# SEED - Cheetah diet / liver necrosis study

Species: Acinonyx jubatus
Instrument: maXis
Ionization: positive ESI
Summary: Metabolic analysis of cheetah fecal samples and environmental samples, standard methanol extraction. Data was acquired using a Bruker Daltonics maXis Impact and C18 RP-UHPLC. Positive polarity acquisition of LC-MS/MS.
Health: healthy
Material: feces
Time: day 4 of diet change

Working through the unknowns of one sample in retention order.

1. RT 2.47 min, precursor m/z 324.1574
70.066 Th / 107
74.060 Th / 76 "C3H8NO+"
84.081 Th / 95 "C5H10N+"
86.099 Th / 49
101.071 Th / 70 "C4H9N2O+"
103.055 Th / 47 "C8H7+"
110.071 Th / 64 "C5H8N3+"
116.072 Th / 48
118.066 Th / 45 "C8H8N+"
120.081 Th / 999 "C8H10N+"
121.084 Th / 93
158.098 Th / 101
160.077 Th / 67 "C10H10NO+ loss of C5H12N2O4"
160.108 Th / 67 "C6H14N3O2+ loss of C9H8O3"
175.119 Th / 50
176.107 Th / 150 "C11H14NO+ loss of C4H8N2O4"
186.090 Th / 64
216.016 Th / 46
221.129 Th / 245 "C12H17N2O2+ loss of C3H5NO3"
232.026 Th / 60
233.042 Th / 207
246.046 Th / 186
261.030 Th / 122
264.002 Th / 57
265.008 Th / 87
267.025 Th / 49
279.029 Th / 44
279.997 Th / 150
295.020 Th / 54
308.030 Th / 66
ID: [M+H]+ of C15H21N3O5; a weak lead is Thr-Gly-Phe, CC(O)C(N)C(=O)NCC(=O)NC(Cc1ccccc1)C(=O)O or something close to it. This scan alone may not settle the call.
Candidates for C15H21N3O5 [M+H]+, with the chance of each: Thr-Gly-Phe, CC(O)C(N)C(=O)NCC(=O)NC(Cc1ccccc1)C(=O)O 0.53; something else 0.47

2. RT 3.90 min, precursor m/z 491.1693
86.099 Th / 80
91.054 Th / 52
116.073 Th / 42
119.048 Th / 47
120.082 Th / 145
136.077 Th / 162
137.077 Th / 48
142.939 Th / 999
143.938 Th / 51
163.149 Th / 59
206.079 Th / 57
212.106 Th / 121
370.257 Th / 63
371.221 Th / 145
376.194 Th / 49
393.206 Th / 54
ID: Small ions: 163.149 C12H19+, 136.077 C8H10NO+, 91.054 C7H7+. Often a marker: 136.077 (tyrosine immonium); isomers are possible.

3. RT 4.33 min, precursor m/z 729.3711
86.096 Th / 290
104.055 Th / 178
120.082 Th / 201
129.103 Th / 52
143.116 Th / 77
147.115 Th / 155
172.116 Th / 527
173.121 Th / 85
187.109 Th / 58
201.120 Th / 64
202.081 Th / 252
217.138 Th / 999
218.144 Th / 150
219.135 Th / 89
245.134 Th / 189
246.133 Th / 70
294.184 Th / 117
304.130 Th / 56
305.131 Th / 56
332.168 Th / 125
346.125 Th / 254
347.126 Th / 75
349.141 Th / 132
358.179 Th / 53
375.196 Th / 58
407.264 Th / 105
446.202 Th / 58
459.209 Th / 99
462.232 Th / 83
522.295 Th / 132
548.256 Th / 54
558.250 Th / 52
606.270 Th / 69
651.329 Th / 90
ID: Small ions: 129.103 C6H13N2O+, 86.096 C5H12N+. Often a marker: 86.096 (leucine or isoleucine immonium); isomers are possible.

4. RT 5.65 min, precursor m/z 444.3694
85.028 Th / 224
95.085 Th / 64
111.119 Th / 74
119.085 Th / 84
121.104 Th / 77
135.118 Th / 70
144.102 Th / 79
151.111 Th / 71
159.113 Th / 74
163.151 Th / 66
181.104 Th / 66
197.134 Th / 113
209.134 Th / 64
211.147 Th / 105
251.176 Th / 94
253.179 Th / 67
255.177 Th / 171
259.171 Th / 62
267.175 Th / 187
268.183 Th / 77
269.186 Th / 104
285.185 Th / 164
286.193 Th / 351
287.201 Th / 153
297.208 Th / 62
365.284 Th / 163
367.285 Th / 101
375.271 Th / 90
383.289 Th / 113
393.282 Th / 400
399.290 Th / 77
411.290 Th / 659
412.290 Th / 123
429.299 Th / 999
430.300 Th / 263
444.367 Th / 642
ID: Small ions: 144.102 C7H14NO2+, 95.085 C7H11+, 85.028 C4H5O2+.
